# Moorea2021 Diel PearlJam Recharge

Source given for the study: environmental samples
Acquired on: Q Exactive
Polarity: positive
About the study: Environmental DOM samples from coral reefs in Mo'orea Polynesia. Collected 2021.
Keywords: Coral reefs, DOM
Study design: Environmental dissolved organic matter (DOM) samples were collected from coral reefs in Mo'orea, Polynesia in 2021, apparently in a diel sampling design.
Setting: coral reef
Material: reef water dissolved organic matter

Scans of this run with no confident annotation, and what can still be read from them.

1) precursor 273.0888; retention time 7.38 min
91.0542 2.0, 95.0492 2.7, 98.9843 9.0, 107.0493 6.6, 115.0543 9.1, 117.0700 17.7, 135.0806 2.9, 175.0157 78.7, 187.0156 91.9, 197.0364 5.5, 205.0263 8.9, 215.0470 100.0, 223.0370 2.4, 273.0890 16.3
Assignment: Tentative composition C14H18KO3+. This ion alone may not settle the call.
Assigned peaks: 98.9843: C2H4KO2+ (C12H14O lost) | 107.0493: C7H7O+ (C7H11KO2 lost) | 115.0543: C9H7+ (C5H11KO3 lost) | 117.0700: C9H9+ (C5H9KO3 lost) | 175.0157: C8H8KO2+ (C6H10O lost) | 187.0156: C9H8KO2+ (C5H10O lost) | 197.0364: C11H10KO+ (C3H8O2 lost) | 205.0263: C9H10KO3+ (C5H8 lost) | 215.0470: C11H12KO2+ (C3H6O lost) | 273.0890: precursor

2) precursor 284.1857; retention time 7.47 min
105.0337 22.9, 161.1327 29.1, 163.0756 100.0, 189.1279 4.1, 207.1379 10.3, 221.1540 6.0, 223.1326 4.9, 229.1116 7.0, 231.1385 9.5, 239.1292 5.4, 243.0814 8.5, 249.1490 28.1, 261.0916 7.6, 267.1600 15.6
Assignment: Ion C15H26NO4+, likely [M+NH4]+ of C15H22O4; structure open.
Assigned peaks: 105.0337: C7H5O+ (C8H21NO3 lost) | 161.1327: C12H17+ (C3H9NO4 lost) | 189.1279: C13H17O+ (C2H9NO3 lost) | 207.1379: C13H19O2+ (C2H7NO2 lost) | 221.1540: C14H21O2+ (CH5NO2 lost) | 223.1326: C13H19O3+ (C2H7NO lost) | 231.1385: C15H19O2+ (2 H2O + NH3 lost) | 249.1490: C15H21O3+ (H2O + NH3 lost) | 267.1600: C15H23O4+ (NH3 lost)

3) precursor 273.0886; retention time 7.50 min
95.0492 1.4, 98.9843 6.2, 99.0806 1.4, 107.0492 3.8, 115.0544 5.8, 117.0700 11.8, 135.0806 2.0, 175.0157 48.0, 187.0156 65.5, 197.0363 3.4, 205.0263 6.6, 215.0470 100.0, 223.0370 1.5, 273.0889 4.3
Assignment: Tentative composition C12H18O5P+.
Assigned peaks: 98.9843: H4O4P+ (C12H14O lost) | 115.0544: C9H7+ (C3H11O5P lost) | 117.0700: C9H9+ (C3H9O5P lost) | 175.0157: C6H8O4P+ (C6H10O lost) | 187.0156: C7H8O4P+ (C5H10O lost) | 205.0263: C7H10O5P+ (C5H8 lost) | 215.0470: C9H12O4P+ (C3H6O lost) | 273.0889: precursor

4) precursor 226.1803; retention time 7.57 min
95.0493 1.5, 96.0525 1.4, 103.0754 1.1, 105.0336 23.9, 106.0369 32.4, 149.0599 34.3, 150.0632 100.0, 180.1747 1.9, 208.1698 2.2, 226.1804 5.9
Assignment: Composition C13H24NO2+; not identified further. This scan alone may not settle the call. Some main peaks are unassigned, so the spectrum may be mixed.

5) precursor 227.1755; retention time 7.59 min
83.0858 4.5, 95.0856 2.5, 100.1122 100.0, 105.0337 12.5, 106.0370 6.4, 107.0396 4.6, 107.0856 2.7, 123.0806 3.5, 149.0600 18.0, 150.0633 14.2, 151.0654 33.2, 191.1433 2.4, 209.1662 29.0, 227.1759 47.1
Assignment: Ion C12H23N2O2+, likely [M+H]+ of C12H22N2O2; structure open.
Assigned peaks: 83.0858: C6H11+ (C6H12N2O2 lost) | 100.1122: C6H14N+ (C6H9NO2 lost) | 105.0337: C7H5O+ (C5H18N2O lost) | 227.1759: precursor

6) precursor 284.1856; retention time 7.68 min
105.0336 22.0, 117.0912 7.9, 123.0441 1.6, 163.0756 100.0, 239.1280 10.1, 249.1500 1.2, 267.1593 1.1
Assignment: Tentative composition C15H26NO4+. Some main peaks are unassigned, so the spectrum may be mixed.

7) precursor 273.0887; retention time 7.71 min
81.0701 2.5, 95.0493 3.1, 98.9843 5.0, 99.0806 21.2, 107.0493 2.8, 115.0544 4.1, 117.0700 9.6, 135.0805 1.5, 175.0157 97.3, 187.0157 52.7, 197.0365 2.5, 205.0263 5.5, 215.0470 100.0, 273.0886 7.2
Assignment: Tentative composition C12H18O5P+.
Assigned peaks: 98.9843: H4O4P+ (C12H14O lost) | 99.0806: C6H11O+ (C6H7O4P lost) | 115.0544: C9H7+ (C3H11O5P lost) | 117.0700: C9H9+ (C3H9O5P lost) | 175.0157: C6H8O4P+ (C6H10O lost) | 187.0157: C7H8O4P+ (C5H10O lost) | 205.0263: C7H10O5P+ (C5H8 lost) | 215.0470: C9H12O4P+ (C3H6O lost) | 273.0886: precursor

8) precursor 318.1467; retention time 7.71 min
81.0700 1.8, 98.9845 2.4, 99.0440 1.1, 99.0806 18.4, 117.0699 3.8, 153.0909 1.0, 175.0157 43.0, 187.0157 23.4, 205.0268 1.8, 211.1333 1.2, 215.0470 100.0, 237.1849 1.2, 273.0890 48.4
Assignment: Formula candidates: C14H25NO5P+ (97% of fragment height). The first would be C14H24NO5P as [M+H]+. Assuming C14H25NO5P+: peaks explained: 273.0890 C12H18O5P+, 215.0470 C9H12O4P+, 187.0157 C7H8O4P+, 175.0157 C6H8O4P+, 99.0806 C6H11O+. Losses from the precursor: C2H7N to 273.0890.

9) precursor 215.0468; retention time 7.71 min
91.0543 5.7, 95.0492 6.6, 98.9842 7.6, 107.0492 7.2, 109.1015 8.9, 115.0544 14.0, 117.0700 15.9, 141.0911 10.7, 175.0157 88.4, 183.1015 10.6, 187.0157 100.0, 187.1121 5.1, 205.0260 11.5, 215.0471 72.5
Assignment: Ion C9H12O4P+, likely [M+H]+ of C9H11O4P; structure open.
Assigned peaks: 91.0543: C7H7+ (C2H5O4P lost) | 95.0492: C6H7O+ (C3H5O3P lost) | 98.9842: H4O4P+ (C9H8 lost) | 107.0492: C7H7O+ (C2H5O3P lost) | 115.0544: C9H7+ (H5O4P lost) | 117.0700: C9H9+ (H3PO4 lost) | 175.0157: C6H8O4P+ (C3H4 lost) | 187.0157: C7H8O4P+ (C2H4 lost) | 215.0471: precursor

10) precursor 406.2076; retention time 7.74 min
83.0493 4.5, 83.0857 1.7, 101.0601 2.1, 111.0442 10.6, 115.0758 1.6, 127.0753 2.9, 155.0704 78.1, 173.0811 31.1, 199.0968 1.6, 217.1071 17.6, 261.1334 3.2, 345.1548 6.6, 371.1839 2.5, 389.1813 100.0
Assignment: [M+NH4]+ of C18H28O9; best candidate, uncertain: 1,4,7,14,17-pentaoxacyclotricosane-8,13,18,23-tetrone, O=C1CCCCC(=O)OCCOC(=O)CCCCC(=O)OCCOCCO1. Class: Carboxylic acids and derivatives.
Assigned peaks: 83.0493: C5H7O+ | 111.0442: C6H7O2+ | 155.0704: C8H11O3+ | 173.0811: C8H13O4+ | 217.1071: C10H17O5+ (C8H15NO4 lost) | 345.1548: C16H25O8+ (C2H7NO lost) | 389.1813: C18H29O9+ (NH3 lost)
Structure candidates for C18H28O9 [M+NH4]+, most likely first: 1,4,7,14,17-pentaoxacyclotricosane-8,13,18,23-tetrone, O=C1CCCCC(=O)OCCOC(=O)CCCCC(=O)OCCOCCO1, p=0.64 | not listed, p=0.36

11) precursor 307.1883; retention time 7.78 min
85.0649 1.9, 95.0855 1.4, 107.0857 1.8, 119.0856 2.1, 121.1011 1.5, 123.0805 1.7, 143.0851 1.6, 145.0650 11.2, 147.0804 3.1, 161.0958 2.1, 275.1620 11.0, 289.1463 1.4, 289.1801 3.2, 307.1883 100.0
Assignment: Tentative composition C16H28NaO4+. This ion alone may not settle the call.
Assigned peaks: 85.0649: C5H9O+ | 95.0855: C7H11+ | 107.0857: C8H11+ | 119.0856: C9H11+ (C7H17NaO4 lost) | 121.1011: C9H13+ (C7H15NaO4 lost) | 123.0805: C8H11O+ (C8H17NaO3 lost) | 143.0851: C11H11+ (C5H17NaO4 lost) | 145.0650: C10H9O+ (C6H19NaO3 lost) | 147.0804: C10H11O+ (C6H17NaO3 lost) | 161.0958: C11H13O+ (C5H15NaO3 lost) | 275.1620: C15H24NaO3+ (CH4O lost) | 307.1883: precursor

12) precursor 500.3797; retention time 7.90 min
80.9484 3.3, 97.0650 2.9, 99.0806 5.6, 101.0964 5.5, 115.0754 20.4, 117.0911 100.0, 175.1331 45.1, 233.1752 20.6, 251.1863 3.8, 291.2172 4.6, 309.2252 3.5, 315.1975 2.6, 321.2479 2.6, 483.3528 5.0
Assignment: Likely PPG (8), CC(O)COC(C)COC(C)COC(C)COC(C)COC(C)COC(C)COC(C)CO (C24H50O9, [M+NH4]+).
Assigned peaks: 99.0806: C6H11O+ | 101.0964: C6H13O+ | 115.0754: C6H11O2+ | 117.0911: C6H13O2+ | 175.1331: C9H19O3+ | 233.1752: C12H25O4+ | 483.3528: C24H51O9+ (NH3 lost)
Structure candidates for C24H50O9 [M+NH4]+, most likely first: PPG (8), CC(O)COC(C)COC(C)COC(C)COC(C)COC(C)COC(C)COC(C)CO, p=0.77 | OCCCOCCCOCCCOCCCOCCCOCCCOCCCOCCCO, p=0.05 | CC(O)COC(C)COC(C)COC(C)COCC(C)OCC(C)OCC(C)OCC(C)O, p=0.04 | not listed, p=0.14

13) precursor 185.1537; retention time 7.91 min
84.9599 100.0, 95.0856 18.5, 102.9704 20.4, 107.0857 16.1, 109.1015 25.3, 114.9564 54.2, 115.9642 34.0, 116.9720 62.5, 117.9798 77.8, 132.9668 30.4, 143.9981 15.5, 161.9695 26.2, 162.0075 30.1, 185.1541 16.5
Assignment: Ion C11H21O2+, likely [M+H]+ of C11H20O2; structure open. Some main peaks are unassigned, so the spectrum may be mixed.

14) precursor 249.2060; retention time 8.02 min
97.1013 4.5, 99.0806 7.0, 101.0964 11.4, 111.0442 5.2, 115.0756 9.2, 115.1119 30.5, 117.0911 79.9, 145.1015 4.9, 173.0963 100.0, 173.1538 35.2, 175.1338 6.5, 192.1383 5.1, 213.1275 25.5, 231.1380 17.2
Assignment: Ion C13H29O4+, likely [M+H]+ of C13H28O4; structure open.
Assigned peaks: 97.1013: C7H13+ (C6H16O4 lost) | 99.0806: C6H11O+ (C7H18O3 lost) | 101.0964: C6H13O+ (C7H16O3 lost) | 115.0756: C6H11O2+ (C7H18O2 lost) | 115.1119: C7H15O+ (C6H14O3 lost) | 117.0911: C6H13O2+ (C7H16O2 lost) | 173.1538: C10H21O2+ (C3H8O2 lost) | 175.1338: C9H19O3+ (C4H10O lost)

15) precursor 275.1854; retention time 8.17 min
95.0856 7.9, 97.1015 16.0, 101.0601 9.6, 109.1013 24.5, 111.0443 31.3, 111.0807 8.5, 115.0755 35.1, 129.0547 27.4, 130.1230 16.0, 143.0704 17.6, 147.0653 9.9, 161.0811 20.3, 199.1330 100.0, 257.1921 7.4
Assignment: Ion C14H27O5+, likely [M+H]+ of C14H26O5; structure open.
Assigned peaks: 95.0856: C7H11+ (C7H16O5 lost) | 97.1015: C7H13+ (C7H14O5 lost) | 101.0601: C5H9O2+ (C9H18O3 lost) | 109.1013: C8H13+ (C6H14O5 lost) | 111.0443: C6H7O2+ (C8H20O3 lost) | 111.0807: C7H11O+ (C7H16O4 lost) | 115.0755: C6H11O2+ (C8H16O3 lost) | 129.0547: C6H9O3+ (C8H18O2 lost) | 143.0704: C7H11O3+ (C7H16O2 lost) | 147.0653: C6H11O4+ (C8H16O lost) | 161.0811: C7H13O4+ (C7H14O lost) | 199.1330: C11H19O3+ (C3H8O2 lost)
Structure candidates for C14H26O5 [M+H]+, most likely first: Cyclohexano-15-crown-5, C1CCC2OCCOCCOCCOCCOC2C1, p=0.20 | 6-(1-hexoxyethoxy)-6-oxohexanoic acid, CCCCCCOC(C)OC(=O)CCCCC(=O)O, p=0.04 | not listed, p=0.76

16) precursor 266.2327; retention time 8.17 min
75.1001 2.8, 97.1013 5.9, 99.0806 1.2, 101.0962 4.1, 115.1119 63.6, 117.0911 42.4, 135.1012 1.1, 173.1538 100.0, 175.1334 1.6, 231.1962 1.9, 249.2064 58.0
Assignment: Likely Tri(propylene glycol) butyl ether, CCCCOCC(C)OCC(C)OCC(C)O (C13H28O4, [M+NH4]+).
Assigned peaks: 97.1013: C7H13+ (C6H19NO4 lost) | 101.0962: C6H13O+ (C7H19NO3 lost) | 115.1119: C7H15O+ (*C(C)COCCCC) | 117.0911: C6H13O2+ (*CC(C)OCC(C)O) | 173.1538: C10H21O2+ (*C(C)COC(C)COCCCC) | 249.2064: C13H29O4+ (NH3 lost)
Structure candidates for C13H28O4 [M+NH4]+, most likely first: Tri(propylene glycol) butyl ether, CCCCOCC(C)OCC(C)OCC(C)O, p=0.71 | 3-[3-(3-butoxypropoxy)propoxy]propan-1-ol, CCCCOCCCOCCCOCCCO, p=0.08 | not listed, p=0.21

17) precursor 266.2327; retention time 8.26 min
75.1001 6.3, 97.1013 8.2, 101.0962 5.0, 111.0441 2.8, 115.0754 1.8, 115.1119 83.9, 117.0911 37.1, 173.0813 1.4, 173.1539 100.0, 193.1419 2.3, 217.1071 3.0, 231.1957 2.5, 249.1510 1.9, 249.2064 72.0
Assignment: Likely Tri(propylene glycol) butyl ether, CCCCOCC(C)OCC(C)OCC(C)O (C13H28O4, [M+NH4]+).
Assigned peaks: 97.1013: C7H13+ (C6H19NO4 lost) | 101.0962: C6H13O+ (C7H19NO3 lost) | 115.1119: C7H15O+ (*C(C)COCCCC) | 117.0911: C6H13O2+ (*CC(C)OCC(C)O) | 173.1539: C10H21O2+ (*C(C)COC(C)COCCCC) | 249.2064: C13H29O4+ (NH3 lost)
Structure candidates for C13H28O4 [M+NH4]+, most likely first: Tri(propylene glycol) butyl ether, CCCCOCC(C)OCC(C)OCC(C)O, p=0.71 | 3-[3-(3-butoxypropoxy)propoxy]propan-1-ol, CCCCOCCCOCCCOCCCO, p=0.08 | not listed, p=0.21

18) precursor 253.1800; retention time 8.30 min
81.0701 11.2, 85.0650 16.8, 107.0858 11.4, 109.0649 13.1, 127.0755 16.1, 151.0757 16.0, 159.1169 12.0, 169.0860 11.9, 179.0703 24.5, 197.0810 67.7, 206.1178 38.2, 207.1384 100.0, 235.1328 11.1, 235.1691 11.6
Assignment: Ion C15H25O3+, likely [M+H]+ of C15H24O3; structure open.
Assigned peaks: 81.0701: C6H9+ (C9H16O3 lost) | 85.0650: C5H9O+ (C10H16O2 lost) | 107.0858: C8H11+ (C7H14O3 lost) | 109.0649: C7H9O+ (C8H16O2 lost) | 127.0755: C7H11O2+ (C8H14O lost) | 151.0757: C9H11O2+ (C6H14O lost) | 159.1169: C12H15+ (C3H10O3 lost) | 169.0860: C9H13O3+ (C6H12 lost) | 207.1384: C13H19O2+ (C2H6O lost) | 235.1691: C15H23O2+ (H2O lost)

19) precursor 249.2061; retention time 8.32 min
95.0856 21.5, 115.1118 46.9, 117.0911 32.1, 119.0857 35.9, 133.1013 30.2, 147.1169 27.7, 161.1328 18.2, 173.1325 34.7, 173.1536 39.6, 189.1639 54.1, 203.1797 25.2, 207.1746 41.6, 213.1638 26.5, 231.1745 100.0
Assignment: Tentative composition C13H29O4+. This scan alone may not settle the call.

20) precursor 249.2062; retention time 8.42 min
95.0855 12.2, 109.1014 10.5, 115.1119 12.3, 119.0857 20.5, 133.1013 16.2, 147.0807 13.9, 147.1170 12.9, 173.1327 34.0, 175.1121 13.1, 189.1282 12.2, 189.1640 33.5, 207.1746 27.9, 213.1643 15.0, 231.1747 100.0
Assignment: Tentative composition C13H29O4+. This scan alone may not settle the call. Some main peaks are unassigned, so the spectrum may be mixed.

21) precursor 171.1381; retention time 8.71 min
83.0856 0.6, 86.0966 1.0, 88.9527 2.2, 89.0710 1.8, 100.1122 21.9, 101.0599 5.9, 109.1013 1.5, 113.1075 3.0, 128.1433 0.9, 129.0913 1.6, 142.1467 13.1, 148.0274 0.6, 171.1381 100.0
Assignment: Ion C10H19O2+, likely [M+H]+ of C10H18O2; structure open.

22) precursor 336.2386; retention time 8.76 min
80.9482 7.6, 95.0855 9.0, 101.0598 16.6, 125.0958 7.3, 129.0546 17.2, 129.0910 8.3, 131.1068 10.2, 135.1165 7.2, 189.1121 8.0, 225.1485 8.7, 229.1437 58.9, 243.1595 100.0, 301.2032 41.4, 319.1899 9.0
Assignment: Ion C16H34NO6+, likely [M+NH4]+ of C16H30O6; structure open.
Assigned peaks: 95.0855: C7H11+ | 101.0598: C5H9O2+ | 125.0958: C8H13O+ | 129.0546: C6H9O3+ | 129.0910: C7H13O2+ | 131.1068: C7H15O2+ | 135.1165: C10H15+ | 189.1121: C9H17O4+ (C7H17NO2 lost) | 225.1485: C13H21O3+ (C3H13NO3 lost) | 243.1595: C13H23O4+ (C3H11NO2 lost)

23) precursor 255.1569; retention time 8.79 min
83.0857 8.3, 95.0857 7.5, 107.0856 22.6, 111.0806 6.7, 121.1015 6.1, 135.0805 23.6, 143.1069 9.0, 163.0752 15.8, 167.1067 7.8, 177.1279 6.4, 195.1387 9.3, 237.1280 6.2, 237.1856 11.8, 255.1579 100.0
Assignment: Ion C12H24NaO4+, likely [M+Na]+ of C12H24O4; structure open.
Assigned peaks: 83.0857: C6H11+ (C6H13NaO4 lost) | 95.0857: C7H11+ (C5H13NaO4 lost) | 107.0856: C8H11+ (C4H13NaO4 lost) | 111.0806: C7H11O+ (C5H13NaO3 lost) | 121.1015: C9H13+ (C3H11NaO4 lost) | 135.0805: C9H11O+ (C3H13NaO3 lost) | 143.1069: C8H15O2+ (C4H9NaO2 lost) | 167.1067: C10H15O2+ (C2H9NaO2 lost) | 177.1279: C12H17O+ (H7NaO3 lost) | 195.1387: C12H19O2+ (H5NaO2 lost) | 255.1579: precursor

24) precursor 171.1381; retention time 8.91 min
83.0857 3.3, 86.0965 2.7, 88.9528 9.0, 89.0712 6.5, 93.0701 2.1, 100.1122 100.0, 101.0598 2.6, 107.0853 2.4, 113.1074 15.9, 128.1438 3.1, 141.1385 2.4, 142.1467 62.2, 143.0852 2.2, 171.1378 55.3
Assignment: Ion C10H19O2+, likely [M+H]+ of C10H18O2; structure open. Some main peaks are unassigned, so the spectrum may be mixed.

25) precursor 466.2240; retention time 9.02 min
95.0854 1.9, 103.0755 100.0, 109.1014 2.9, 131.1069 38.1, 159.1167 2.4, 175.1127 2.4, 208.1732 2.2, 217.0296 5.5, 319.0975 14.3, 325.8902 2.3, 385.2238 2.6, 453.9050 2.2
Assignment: Formula candidates: C22H37NNaO6S+ (83% of fragment height). Fragments with one fitting formula: 131.1069 C7H15O2+, 103.0755 C5H11O2+.

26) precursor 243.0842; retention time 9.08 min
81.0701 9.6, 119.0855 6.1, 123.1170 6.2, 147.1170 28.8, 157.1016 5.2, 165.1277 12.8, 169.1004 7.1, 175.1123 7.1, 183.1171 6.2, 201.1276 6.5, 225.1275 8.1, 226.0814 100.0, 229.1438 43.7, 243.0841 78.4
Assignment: Ion C15H15OS+, likely [M+H]+ of C15H14OS; structure open. This scan alone may not settle the call.
Assigned peaks: 81.0701: C6H9+ (C9H6OS lost) | 119.0855: C9H11+ (C6H4OS lost) | 157.1016: C12H13+ (C3H2OS lost) | 169.1004: C13H13+ (C2H2OS lost) | 183.1171: C14H15+ (COS lost) | 226.0814: C15H14S+• | 243.0841: precursor
Structure candidates for C15H14OS [M+H]+, most likely first: 9,9-dimethylthioxanthene 10-oxide, CC1(C)c2ccccc2S(=O)c2ccccc21, p=0.08 | 2,7-dimethyl-9H-thioxanthene 10-oxide, Cc1ccc2c(c1)Cc1cc(C)ccc1S2=O, p=0.06 | 2-ethyl-8-methyldibenzothiophene 5-oxide, CCc1ccc2c(c1)-c1cc(C)ccc1S2=O, p=0.03 | 1,2-dimethyl-9H-thioxanthene 10-oxide, Cc1ccc2c(c1C)Cc1ccccc1S2=O, p=0.03 | not listed, p=0.80

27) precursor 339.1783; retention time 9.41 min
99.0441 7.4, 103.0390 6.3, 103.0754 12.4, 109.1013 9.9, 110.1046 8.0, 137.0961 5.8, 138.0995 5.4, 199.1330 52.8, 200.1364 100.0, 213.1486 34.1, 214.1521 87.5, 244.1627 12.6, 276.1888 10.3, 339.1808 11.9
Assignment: Composition C16H28NaO6+; not identified further. This ion alone may not settle the call.

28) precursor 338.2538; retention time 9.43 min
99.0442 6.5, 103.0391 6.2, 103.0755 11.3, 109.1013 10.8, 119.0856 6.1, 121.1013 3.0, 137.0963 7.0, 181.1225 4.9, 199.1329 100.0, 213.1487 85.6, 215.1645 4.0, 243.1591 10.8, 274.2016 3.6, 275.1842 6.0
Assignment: Ion C16H36NO6+, likely [M+NH4]+ of C16H32O6; structure open. Some main peaks are unassigned, so the spectrum may be mixed.

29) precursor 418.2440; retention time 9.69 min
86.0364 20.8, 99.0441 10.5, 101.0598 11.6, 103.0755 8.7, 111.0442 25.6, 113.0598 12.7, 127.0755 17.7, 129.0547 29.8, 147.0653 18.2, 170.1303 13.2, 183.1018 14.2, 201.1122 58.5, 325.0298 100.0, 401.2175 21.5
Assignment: Composition C20H36NO8+; not identified further.
Assigned peaks: 99.0441: C5H7O2+ | 101.0598: C5H9O2+ | 103.0755: C5H11O2+ | 111.0442: C6H7O2+ | 113.0598: C6H9O2+ | 127.0755: C7H11O2+ | 129.0547: C6H9O3+ | 147.0653: C6H11O4+ | 183.1018: C10H15O3+ | 201.1122: C10H17O4+ | 401.2175: C20H33O8+ (NH3 lost)
